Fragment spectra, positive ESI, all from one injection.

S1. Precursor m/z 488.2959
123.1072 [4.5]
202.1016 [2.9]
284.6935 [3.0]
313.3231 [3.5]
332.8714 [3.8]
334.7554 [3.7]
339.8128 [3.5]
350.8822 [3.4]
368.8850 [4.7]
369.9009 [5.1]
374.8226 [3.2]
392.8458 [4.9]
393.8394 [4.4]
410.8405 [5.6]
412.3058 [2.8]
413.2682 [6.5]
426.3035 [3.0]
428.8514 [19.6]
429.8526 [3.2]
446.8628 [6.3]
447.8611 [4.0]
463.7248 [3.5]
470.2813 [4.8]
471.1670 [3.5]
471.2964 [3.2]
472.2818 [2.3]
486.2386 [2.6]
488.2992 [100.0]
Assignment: Tentative composition C26H43NNaO6+. This scan alone may not settle the call. Retention time: 2.6 min.

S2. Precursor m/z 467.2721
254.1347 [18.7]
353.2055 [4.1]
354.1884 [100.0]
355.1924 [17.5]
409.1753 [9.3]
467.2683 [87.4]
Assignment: Ion C22H40N2NaO7+, likely [M+Na]+ of C22H40N2O7; structure open. This scan alone may not settle the call. (p = 0.90). Retention time: 3.0 min.
Peak formulas, by exact mass: 254.1347 = C11H21NNaO4+; 467.2683 = C22H40N2NaO7+ precursor

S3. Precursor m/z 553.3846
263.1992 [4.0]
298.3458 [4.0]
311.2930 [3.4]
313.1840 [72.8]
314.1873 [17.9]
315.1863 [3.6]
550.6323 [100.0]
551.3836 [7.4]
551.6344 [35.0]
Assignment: Tentative composition C30H58NaO5S+. Retention time: 5.7 min.

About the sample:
Study organism: Multiple
Instrument: micrOTOF-Q II
Study design: Soil bacterial isolates were grown in media with high or low phosphate, with or without Arabidopsis root exudate, to see how phosphate and exudate change their metabolites. Each isolate from box one of the library was extracted with ethyl acetate.
Preparation in this study: Ethyl acetate extracts of isolate cultures; LC-MS on micrOTOF-Q II.
Extract: ethyl acetate
Strain: isolate 211
Repository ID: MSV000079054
